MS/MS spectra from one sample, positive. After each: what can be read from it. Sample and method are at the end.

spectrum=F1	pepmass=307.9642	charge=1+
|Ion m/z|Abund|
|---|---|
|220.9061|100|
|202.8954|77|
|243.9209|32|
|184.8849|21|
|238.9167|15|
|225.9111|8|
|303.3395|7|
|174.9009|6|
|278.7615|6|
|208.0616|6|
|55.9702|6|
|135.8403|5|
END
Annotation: Likely inorganic or metal-containing ion. It comes off at 620 s.

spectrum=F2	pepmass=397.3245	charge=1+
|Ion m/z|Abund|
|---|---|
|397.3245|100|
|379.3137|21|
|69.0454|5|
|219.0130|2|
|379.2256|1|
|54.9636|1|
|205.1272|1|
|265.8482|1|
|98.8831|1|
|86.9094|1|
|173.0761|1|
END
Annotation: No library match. Ranked ion formulas (unconfirmed): C23H45N2OS+ (45% of fragment height). Small ions: 69.0454 C3H5N2+. It comes off at 621 s.

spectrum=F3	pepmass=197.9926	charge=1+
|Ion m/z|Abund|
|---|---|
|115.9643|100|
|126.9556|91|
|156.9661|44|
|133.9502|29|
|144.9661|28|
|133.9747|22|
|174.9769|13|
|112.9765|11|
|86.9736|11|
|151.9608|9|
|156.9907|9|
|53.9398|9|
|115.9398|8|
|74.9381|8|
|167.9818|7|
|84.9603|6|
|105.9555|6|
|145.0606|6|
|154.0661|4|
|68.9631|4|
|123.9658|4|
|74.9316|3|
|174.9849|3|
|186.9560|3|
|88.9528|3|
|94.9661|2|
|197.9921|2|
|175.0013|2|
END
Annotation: Likely inorganic or metal-containing ion. It comes off at 632 s.

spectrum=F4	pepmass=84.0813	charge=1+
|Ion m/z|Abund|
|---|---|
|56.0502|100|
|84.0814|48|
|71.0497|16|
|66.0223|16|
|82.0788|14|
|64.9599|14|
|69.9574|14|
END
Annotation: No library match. No formula scored well. Losses from the precursor: C2H4 to 56.0502. Small ions: 56.0502 C3H6N+. It comes off at 635 s.

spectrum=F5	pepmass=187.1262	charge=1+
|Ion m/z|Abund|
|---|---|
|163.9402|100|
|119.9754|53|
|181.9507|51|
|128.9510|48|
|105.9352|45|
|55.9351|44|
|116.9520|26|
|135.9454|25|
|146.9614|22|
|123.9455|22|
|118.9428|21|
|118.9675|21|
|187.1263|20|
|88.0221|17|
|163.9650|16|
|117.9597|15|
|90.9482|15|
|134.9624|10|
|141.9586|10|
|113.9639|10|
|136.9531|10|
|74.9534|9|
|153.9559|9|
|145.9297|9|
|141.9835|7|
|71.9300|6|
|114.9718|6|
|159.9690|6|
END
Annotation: Likely inorganic or metal-containing ion. It comes off at 641 s.

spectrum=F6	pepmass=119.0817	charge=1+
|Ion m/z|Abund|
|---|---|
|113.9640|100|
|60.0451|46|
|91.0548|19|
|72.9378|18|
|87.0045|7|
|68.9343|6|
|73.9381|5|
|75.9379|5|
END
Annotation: Ion formula probably C4H11N2O2+. Some main peaks are unassigned, so the spectrum may be mixed. It comes off at 643 s.

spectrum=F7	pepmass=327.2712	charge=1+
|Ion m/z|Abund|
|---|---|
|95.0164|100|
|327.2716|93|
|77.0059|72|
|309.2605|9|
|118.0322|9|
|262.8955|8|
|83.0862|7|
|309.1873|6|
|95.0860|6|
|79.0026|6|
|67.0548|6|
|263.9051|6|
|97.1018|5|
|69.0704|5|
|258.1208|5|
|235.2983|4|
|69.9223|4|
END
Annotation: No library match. No formula scored well. Small ions: 95.0860 C7H11+, 83.0862 C6H11+, 67.0548 C5H7+. It comes off at 645 s.

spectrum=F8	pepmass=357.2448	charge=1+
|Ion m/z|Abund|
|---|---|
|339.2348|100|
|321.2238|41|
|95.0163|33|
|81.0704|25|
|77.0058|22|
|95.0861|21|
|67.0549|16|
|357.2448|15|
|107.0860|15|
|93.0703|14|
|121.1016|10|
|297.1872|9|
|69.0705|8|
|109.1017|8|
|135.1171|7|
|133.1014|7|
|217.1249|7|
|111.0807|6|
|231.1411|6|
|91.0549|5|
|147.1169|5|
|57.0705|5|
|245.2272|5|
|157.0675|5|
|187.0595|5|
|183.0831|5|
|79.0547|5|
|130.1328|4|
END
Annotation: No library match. No formula scored well. Losses from the precursor: H2O to 339.2348. Small ions: 107.0860 C8H11+, 95.0861 C7H11+, 93.0703 C7H9+, 81.0704 C6H9+, 67.0549 C5H7+. It comes off at 647 s.

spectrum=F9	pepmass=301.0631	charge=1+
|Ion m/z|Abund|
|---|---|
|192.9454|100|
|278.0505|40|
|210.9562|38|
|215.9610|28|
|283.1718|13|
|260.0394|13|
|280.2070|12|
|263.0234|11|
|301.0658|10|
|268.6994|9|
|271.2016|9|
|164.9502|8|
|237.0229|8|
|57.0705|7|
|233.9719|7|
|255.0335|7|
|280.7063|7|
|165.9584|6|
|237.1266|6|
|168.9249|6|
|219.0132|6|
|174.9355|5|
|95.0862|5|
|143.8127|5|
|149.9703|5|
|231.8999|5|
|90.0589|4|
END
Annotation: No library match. No formula scored well. Small ions: 95.0862 C7H11+, 57.0705 C4H9+. It comes off at 651 s.

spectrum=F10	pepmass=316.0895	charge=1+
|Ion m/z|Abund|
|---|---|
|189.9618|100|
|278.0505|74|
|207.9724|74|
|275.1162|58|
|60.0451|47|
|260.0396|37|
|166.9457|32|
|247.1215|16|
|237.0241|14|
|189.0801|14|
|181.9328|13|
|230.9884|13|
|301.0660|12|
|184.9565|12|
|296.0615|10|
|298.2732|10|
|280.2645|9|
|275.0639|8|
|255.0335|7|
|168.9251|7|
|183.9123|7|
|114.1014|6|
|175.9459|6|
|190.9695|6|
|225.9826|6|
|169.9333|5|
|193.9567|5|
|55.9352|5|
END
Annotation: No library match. Ranked ion formulas (unconfirmed): C18H16ClFNO+ (30% of fragment height). Small ions: 60.0451 C2H6NO+. It comes off at 652 s.

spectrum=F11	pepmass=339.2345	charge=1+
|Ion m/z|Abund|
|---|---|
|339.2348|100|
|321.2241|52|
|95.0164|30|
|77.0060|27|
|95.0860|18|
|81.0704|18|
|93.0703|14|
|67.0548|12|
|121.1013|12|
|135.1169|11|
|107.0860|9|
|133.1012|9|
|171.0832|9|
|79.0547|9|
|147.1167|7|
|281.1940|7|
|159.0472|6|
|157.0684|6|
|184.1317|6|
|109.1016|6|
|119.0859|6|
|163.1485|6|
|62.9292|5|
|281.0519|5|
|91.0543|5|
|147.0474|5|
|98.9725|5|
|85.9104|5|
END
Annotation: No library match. No formula scored well. Losses from the precursor: H2O to 321.2241. Small ions: 121.1013 C9H13+, 95.0860 C7H11+, 93.0703 C7H9+, 81.0704 C6H9+, 67.0548 C5H7+. It comes off at 652 s.

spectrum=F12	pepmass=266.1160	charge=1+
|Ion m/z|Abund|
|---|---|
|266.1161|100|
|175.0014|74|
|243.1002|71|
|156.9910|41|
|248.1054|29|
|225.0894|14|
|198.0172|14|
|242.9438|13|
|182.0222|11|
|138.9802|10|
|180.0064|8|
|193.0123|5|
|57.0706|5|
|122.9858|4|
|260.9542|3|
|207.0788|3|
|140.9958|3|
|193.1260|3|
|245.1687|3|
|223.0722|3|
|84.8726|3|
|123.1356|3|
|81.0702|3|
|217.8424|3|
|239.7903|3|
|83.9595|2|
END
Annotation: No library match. No formula scored well. Losses from the precursor: H2O to 248.1054. Small ions: 57.0706 C4H9+. It comes off at 652 s.

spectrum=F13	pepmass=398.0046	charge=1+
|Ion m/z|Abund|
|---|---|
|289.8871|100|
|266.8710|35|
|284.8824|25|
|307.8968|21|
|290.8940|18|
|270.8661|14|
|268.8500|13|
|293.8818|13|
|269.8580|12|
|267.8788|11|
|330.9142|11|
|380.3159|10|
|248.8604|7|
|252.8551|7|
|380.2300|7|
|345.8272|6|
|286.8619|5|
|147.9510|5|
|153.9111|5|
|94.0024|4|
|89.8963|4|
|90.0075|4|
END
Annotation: Likely inorganic or metal-containing ion. It comes off at 653 s.

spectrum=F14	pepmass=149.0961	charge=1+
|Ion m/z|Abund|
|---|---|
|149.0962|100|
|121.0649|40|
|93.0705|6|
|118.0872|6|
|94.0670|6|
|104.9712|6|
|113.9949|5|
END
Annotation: [M+H]+ of C10H12O; best candidate, uncertain: Anethole, CC=Cc1ccc(OC)cc1. It comes off at 656 s.
Structure candidates for C10H12O [M+H]+, most likely first: Anethole, CC=Cc1ccc(OC)cc1, p=52%; 3,5-dimethyl-2,3-dihydro-1-benzofuran, Cc1ccc2c(c1)C(C)CO2, p=5%; 6-ethyl-2,3-dihydro-1-benzofuran, CCc1ccc2c(c1)OCC2, p=5%; not listed, p=38%

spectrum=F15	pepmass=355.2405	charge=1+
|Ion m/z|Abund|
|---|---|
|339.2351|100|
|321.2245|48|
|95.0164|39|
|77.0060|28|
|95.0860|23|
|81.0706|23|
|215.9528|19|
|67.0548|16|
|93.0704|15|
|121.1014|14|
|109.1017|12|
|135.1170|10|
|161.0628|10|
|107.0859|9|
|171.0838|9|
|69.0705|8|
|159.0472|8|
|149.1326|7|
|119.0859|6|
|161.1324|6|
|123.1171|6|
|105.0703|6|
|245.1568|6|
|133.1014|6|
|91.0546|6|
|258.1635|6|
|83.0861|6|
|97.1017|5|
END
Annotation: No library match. No formula scored well. Small ions: 121.1014 C9H13+, 95.0860 C7H11+, 93.0704 C7H9+, 81.0706 C6H9+, 67.0548 C5H7+. It comes off at 657 s.

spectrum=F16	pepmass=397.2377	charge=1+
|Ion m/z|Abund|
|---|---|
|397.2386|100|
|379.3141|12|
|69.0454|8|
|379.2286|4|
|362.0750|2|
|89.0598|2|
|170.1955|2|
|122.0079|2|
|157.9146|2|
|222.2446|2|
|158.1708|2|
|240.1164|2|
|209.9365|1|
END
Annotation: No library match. No formula scored well. Losses from the precursor: H2O to 379.2286. Small ions: 89.0598 C4H9O2+, 69.0454 C3H5N2+. It comes off at 663 s.

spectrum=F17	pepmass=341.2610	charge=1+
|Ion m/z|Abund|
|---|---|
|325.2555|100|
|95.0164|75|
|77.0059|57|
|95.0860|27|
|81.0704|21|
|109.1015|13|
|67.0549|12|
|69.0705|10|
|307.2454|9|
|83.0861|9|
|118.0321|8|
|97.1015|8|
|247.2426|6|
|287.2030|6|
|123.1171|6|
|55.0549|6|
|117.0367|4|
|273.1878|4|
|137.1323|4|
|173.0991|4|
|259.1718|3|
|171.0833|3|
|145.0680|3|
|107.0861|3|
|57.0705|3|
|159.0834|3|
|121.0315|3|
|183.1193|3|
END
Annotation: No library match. No formula scored well. Small ions: 109.1015 C8H13+, 95.0860 C7H11+, 81.0704 C6H9+, 69.0705 C5H9+, 67.0549 C5H7+. It comes off at 672 s.

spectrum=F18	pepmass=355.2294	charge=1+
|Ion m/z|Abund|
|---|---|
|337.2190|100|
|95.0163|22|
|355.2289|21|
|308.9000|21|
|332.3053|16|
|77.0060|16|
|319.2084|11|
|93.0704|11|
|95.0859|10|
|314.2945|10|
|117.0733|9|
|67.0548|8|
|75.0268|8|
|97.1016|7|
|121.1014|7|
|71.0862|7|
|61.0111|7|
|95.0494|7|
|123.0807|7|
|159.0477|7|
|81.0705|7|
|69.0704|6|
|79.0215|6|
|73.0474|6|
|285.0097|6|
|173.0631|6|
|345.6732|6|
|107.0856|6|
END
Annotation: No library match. No formula scored well. Small ions: 121.1014 C9H13+, 97.1016 C7H13+, 95.0859 C7H11+, 93.0704 C7H9+, 67.0548 C5H7+. It comes off at 674 s.

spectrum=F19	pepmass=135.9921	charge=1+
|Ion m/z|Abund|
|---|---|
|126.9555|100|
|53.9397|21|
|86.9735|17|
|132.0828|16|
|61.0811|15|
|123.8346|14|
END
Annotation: Likely inorganic or metal-containing ion. It comes off at 677 s.

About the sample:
Mass spectrometer: Q Exactive
This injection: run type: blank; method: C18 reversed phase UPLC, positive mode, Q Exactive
Project: Massive Cotton pos gutcontent faeces
Repository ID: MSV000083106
